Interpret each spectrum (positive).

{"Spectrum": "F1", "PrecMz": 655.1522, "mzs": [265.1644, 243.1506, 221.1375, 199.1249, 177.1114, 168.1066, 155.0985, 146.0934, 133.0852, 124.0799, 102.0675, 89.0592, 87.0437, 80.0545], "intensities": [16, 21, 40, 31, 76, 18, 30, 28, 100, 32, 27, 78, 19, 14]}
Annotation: Fragments with one fitting formula: 89.0592 C4H9O2+, 87.0437 C4H7O2+. Often a marker: 89.0592 (polyethylene glycol unit); isomers are possible. It comes off at 4.2 min.

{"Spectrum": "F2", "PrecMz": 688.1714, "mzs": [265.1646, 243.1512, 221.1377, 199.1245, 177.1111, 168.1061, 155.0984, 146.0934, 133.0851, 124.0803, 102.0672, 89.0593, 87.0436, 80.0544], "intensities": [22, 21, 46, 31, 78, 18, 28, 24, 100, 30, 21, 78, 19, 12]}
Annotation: Fragments with one fitting formula: 89.0593 C4H9O2+, 87.0436 C4H7O2+. Often a marker: 89.0593 (polyethylene glycol unit); isomers are possible. It comes off at 4.2 min.

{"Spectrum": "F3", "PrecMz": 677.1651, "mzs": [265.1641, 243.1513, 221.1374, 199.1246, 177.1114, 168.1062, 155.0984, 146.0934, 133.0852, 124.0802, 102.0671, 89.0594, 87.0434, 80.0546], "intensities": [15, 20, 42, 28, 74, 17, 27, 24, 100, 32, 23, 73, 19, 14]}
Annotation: Fragments with one fitting formula: 89.0594 C4H9O2+, 87.0434 C4H7O2+. Often a marker: 89.0594 (polyethylene glycol unit); isomers are possible. It comes off at 4.2 min.

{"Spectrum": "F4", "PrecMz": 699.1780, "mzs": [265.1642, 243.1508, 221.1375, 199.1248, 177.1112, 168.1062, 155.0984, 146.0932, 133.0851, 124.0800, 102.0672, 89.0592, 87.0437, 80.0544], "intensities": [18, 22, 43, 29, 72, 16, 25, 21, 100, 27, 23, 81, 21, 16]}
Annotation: Fragments with one fitting formula: 89.0592 C4H9O2+, 87.0437 C4H7O2+. Often a marker: 89.0592 (polyethylene glycol unit); isomers are possible. It comes off at 4.2 min.

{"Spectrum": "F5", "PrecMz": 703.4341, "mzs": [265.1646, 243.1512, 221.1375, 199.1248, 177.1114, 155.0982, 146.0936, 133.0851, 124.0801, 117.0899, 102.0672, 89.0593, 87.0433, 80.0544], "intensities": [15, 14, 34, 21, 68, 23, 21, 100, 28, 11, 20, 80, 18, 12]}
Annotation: Fragments with one fitting formula: 89.0593 C4H9O2+, 87.0433 C4H7O2+. Often a marker: 89.0593 (polyethylene glycol unit); isomers are possible. It comes off at 4.2 min.

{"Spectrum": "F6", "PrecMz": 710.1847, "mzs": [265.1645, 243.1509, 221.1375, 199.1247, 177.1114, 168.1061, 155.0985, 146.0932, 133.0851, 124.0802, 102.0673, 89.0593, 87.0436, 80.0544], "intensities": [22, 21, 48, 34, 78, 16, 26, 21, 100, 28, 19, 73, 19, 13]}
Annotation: Fragments with one fitting formula: 89.0593 C4H9O2+, 87.0436 C4H7O2+. Often a marker: 89.0593 (polyethylene glycol unit); isomers are possible. It comes off at 4.3 min.

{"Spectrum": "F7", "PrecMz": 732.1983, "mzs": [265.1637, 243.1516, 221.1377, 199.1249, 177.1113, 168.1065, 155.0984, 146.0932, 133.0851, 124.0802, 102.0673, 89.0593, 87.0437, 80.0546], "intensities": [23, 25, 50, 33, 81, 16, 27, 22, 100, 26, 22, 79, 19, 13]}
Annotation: Fragments with one fitting formula: 89.0593 C4H9O2+, 87.0437 C4H7O2+. Often a marker: 89.0593 (polyethylene glycol unit); isomers are possible. It comes off at 4.3 min.

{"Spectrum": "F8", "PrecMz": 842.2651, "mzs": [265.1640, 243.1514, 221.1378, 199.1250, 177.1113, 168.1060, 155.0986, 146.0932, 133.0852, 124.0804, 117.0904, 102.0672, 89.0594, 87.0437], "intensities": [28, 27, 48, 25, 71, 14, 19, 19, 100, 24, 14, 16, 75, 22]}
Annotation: Fragments with one fitting formula: 89.0594 C4H9O2+, 87.0437 C4H7O2+. Often a marker: 89.0594 (polyethylene glycol unit); isomers are possible. It comes off at 4.3 min.

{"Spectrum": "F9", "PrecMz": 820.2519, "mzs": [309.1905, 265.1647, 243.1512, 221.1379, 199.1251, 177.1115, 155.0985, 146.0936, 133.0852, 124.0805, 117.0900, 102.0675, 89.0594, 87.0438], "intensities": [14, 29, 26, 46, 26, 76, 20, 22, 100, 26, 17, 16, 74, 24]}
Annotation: Composition C34H46NO22+; not identified further. This scan alone may not settle the call. It comes off at 4.3 min.

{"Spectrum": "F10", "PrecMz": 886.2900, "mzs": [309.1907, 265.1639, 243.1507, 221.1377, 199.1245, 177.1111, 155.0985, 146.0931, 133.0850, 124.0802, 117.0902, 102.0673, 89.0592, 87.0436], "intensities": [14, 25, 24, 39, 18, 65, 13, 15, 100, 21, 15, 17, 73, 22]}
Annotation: Fragments with one fitting formula: 89.0592 C4H9O2+, 87.0436 C4H7O2+. Often a marker: 89.0592 (polyethylene glycol unit); isomers are possible. It comes off at 4.4 min.

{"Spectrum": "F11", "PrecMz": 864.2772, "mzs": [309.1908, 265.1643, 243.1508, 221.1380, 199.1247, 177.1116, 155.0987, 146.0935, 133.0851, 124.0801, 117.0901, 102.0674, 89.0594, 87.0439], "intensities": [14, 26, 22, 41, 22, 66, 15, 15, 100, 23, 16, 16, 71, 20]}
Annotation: Fragments with one fitting formula: 89.0594 C4H9O2+, 87.0439 C4H7O2+. Often a marker: 89.0594 (polyethylene glycol unit); isomers are possible. It comes off at 4.4 min.

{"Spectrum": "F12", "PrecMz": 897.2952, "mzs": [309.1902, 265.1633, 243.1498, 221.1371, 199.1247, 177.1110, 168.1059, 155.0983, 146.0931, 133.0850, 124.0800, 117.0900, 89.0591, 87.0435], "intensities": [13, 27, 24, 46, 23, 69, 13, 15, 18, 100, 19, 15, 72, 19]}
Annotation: Fragments with one fitting formula: 89.0591 C4H9O2+, 87.0435 C4H7O2+. Often a marker: 89.0591 (polyethylene glycol unit); isomers are possible. It comes off at 4.4 min.

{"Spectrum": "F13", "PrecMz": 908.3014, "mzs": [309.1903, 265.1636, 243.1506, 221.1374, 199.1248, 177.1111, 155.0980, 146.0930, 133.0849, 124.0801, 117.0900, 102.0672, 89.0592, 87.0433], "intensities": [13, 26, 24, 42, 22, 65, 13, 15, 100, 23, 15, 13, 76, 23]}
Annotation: Fragments with one fitting formula: 89.0592 C4H9O2+, 87.0433 C4H7O2+. Often a marker: 89.0592 (polyethylene glycol unit); isomers are possible. It comes off at 4.4 min.

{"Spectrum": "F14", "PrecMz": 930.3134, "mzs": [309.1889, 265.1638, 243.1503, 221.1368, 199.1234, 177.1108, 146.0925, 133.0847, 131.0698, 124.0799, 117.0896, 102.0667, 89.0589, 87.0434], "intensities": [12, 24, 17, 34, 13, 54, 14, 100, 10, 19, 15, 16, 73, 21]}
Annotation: Fragments with one fitting formula: 89.0589 C4H9O2+, 87.0434 C4H7O2+. Often a marker: 89.0589 (polyethylene glycol unit); isomers are possible. It comes off at 4.4 min.

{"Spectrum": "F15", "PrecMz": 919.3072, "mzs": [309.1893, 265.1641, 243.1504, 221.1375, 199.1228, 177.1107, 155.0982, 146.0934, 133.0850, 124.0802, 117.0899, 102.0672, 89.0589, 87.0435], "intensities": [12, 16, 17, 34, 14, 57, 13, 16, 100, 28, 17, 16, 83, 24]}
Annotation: Fragments with one fitting formula: 89.0589 C4H9O2+, 87.0435 C4H7O2+. Often a marker: 89.0589 (polyethylene glycol unit); isomers are possible. It comes off at 4.4 min.

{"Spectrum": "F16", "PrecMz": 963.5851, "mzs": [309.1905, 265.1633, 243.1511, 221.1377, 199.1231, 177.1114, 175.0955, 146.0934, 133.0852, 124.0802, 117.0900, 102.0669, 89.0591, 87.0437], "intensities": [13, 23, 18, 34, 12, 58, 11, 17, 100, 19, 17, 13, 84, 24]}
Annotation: Best ion formula, uncertain: C53H84N2NaO12+. Another ion of the same compound would help confirm this. It comes off at 4.4 min.

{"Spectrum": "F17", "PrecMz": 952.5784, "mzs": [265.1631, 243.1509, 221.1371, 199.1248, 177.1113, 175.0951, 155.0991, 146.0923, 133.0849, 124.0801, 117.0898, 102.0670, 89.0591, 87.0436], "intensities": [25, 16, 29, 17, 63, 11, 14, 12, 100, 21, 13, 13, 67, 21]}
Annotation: Fragments with one fitting formula: 89.0591 C4H9O2+, 87.0436 C4H7O2+. Often a marker: 89.0591 (polyethylene glycol unit); isomers are possible. It comes off at 4.4 min.

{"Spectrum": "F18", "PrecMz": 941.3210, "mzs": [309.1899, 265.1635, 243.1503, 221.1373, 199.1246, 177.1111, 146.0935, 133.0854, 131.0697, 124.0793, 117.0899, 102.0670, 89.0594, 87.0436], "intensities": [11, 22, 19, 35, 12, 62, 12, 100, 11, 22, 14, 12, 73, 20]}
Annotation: Fragments with one fitting formula: 89.0594 C4H9O2+, 87.0436 C4H7O2+. Often a marker: 89.0594 (polyethylene glycol unit); isomers are possible. It comes off at 4.4 min.

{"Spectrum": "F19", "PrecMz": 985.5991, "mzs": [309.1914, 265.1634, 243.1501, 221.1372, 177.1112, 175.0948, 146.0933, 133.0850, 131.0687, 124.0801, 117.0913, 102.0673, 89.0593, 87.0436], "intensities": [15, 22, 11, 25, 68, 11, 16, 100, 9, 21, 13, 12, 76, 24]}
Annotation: Fragments with one fitting formula: 117.0913 C6H13O2+, 89.0593 C4H9O2+, 87.0436 C4H7O2+. Often a marker: 89.0593 (polyethylene glycol unit); isomers are possible. It comes off at 4.4 min.

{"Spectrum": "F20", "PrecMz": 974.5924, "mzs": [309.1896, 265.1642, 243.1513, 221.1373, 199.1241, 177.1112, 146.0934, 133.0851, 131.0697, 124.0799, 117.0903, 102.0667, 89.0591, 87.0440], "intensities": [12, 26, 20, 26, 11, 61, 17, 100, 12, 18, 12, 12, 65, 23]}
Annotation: Fragments with one fitting formula: 89.0591 C4H9O2+, 87.0440 C4H7O2+. Often a marker: 89.0591 (polyethylene glycol unit); isomers are possible. It comes off at 4.4 min.

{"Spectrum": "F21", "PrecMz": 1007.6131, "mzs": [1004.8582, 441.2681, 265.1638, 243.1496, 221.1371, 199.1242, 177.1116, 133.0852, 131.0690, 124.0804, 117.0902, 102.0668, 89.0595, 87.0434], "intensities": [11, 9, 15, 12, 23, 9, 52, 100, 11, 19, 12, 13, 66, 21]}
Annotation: Fragments with one fitting formula: 89.0595 C4H9O2+, 87.0434 C4H7O2+. Often a marker: 89.0595 (polyethylene glycol unit); isomers are possible. It comes off at 4.5 min.

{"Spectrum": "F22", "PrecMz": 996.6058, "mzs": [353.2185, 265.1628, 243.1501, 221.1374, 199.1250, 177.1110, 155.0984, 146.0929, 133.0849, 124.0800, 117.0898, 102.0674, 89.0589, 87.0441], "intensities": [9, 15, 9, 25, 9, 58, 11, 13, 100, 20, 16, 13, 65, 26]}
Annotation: Fragments with one fitting formula: 89.0589 C4H9O2+, 87.0441 C4H7O2+. Often a marker: 89.0589 (polyethylene glycol unit); isomers are possible. It comes off at 4.5 min.

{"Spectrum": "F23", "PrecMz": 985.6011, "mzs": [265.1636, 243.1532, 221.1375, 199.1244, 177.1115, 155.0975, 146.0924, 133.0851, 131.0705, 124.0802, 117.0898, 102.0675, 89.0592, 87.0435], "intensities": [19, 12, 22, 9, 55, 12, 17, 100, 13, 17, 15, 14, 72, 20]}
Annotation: Fragments with one fitting formula: 89.0592 C4H9O2+, 87.0435 C4H7O2+. Often a marker: 89.0592 (polyethylene glycol unit); isomers are possible. It comes off at 4.5 min.

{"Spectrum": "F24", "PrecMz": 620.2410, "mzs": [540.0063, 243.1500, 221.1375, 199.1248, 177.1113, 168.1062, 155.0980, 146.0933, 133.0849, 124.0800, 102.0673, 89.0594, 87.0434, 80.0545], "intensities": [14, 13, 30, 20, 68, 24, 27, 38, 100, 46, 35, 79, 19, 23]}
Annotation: Fragments with one fitting formula: 89.0594 C4H9O2+, 87.0434 C4H7O2+. Often a marker: 89.0594 (polyethylene glycol unit); isomers are possible. It comes off at 4.5 min.

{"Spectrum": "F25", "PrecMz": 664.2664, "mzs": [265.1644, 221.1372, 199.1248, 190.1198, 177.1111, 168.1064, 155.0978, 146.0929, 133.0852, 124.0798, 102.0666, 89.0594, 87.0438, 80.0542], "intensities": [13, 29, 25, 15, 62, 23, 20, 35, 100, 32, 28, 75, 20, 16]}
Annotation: Fragments with one fitting formula: 89.0594 C4H9O2+, 87.0438 C4H7O2+. Often a marker: 89.0594 (polyethylene glycol unit); isomers are possible. It comes off at 4.5 min.

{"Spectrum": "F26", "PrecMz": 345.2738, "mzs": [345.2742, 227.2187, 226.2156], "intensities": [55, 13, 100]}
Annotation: Likely CCCCCCCCCCCC(=O)NCCN(CCO)CC(=O)O or a close isomer (C18H36N2O4, [M+H]+). Likely class: Carboxylic acids and derivatives. It comes off at 4.5 min.
Ranked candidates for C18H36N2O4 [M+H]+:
CCCCCCCCCCCC(=O)NCCN(CCO)CC(=O)O, p=0.70
not listed, p=0.30

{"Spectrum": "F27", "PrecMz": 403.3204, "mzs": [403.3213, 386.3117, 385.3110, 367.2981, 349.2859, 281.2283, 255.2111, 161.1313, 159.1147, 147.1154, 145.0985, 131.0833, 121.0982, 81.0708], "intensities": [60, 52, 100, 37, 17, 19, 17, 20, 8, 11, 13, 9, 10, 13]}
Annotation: Precursor loses 2 H2O to 367.2981, 3 H2O to 349.2859. Composition C26H43O3+; not identified further. This scan alone may not settle the call. It comes off at 4.5 min.

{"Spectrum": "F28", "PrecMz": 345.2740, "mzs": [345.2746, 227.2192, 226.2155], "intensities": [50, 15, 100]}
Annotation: Likely CCCCCCCCCCCC(=O)NCCN(CCO)CC(=O)O or a close isomer (C18H36N2O4, [M+H]+). Likely class: Carboxylic acids and derivatives. It comes off at 4.6 min.
Ranked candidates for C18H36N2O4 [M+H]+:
CCCCCCCCCCCC(=O)NCCN(CCO)CC(=O)O, p=0.70
not listed, p=0.30

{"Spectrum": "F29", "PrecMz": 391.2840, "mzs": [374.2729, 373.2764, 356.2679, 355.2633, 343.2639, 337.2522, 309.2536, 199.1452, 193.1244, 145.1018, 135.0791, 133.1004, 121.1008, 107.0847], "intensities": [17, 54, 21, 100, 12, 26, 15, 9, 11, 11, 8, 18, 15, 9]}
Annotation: Precursor loses 2 H2O to 355.2633, 3 H2O to 337.2522. Peaks explained: 355.2633 C24H35O2+, 337.2522 C24H33O+, 133.1004 C10H13+. Tentatively 3a,7k-chenodeoxy-cholic-acid, CC(CCC(=O)O)C1CCC2C3C(=O)CC4CC(O)CCC4(C)C3CCC12C or a related isomer (C24H38O4, [M+H]+). Likely class: Steroids and steroid derivatives. It comes off at 4.6 min.
Ranked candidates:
3a,7k-chenodeoxy-cholic-acid, CC(CCC(=O)O)C1CCC2C3C(=O)CC4CC(O)CCC4(C)C3CCC12C as [M+H]+, p=0.29
3beta-Hydroxy-11-oxo-5beta-cholan-24-oic Acid, CC(CCC(=O)O)C1CCC2C3CCC4CC(O)CCC4(C)C3C(=O)CC12C as [M+H]+, p=0.09
CC(CCC(=O)O)C1CCC2C3CC(=O)C4CC(O)CCC4(C)C3CCC12C as [M+H]+, p=0.08
6a,12a-Dihydroxylithocholic acid, CC(CCC(=O)O)C1CCC2C3CC(O)C4CC(O)CCC4(C)C3CC(O)C12C as [M+H-H2O]+, p=0.05
CC(CCC(=O)O)C1CCC2C3CCC4CCCCC4(C)C3C(=O)C(O)C12C as [M+H]+, p=0.03
not listed, p=0.46

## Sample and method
Organism: Homo sapiens
Acquired on: maXis
Study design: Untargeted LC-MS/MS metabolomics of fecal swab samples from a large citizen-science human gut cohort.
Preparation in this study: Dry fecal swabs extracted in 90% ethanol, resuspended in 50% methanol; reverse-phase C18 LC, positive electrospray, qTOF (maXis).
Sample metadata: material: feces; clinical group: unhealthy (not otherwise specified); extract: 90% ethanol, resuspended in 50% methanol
Data set: AmericanGut3K dataset
Accession: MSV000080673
